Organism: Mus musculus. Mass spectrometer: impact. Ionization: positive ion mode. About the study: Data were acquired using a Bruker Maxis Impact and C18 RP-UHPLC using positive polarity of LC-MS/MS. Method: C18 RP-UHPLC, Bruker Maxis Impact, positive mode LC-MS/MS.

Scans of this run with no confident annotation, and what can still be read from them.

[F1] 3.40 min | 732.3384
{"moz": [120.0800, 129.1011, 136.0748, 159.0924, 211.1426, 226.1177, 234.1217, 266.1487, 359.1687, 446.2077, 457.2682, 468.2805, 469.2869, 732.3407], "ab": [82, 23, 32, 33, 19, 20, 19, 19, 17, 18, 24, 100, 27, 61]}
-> No confident formula. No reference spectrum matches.

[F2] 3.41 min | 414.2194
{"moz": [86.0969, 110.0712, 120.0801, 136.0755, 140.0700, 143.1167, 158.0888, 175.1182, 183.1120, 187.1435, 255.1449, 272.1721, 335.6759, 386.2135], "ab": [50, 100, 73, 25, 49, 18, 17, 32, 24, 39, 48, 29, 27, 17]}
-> Best ion formula, uncertain: C17H33N3NaO7+. Another ion of the same compound would help confirm this.

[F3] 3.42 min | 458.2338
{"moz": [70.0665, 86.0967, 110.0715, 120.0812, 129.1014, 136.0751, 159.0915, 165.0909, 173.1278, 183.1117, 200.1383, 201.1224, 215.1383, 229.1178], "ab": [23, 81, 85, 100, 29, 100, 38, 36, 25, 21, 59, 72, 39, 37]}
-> Low-mass fragments fit 173.1278 C8H17N2O2+, 165.0909 C10H13O2+, 136.0751 C8H10NO+, 86.0967 C5H12N+. Commonly read as 136.0751 (tyrosine immonium), 86.0967 (leucine or isoleucine immonium), though other structures fit. No confident formula. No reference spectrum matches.
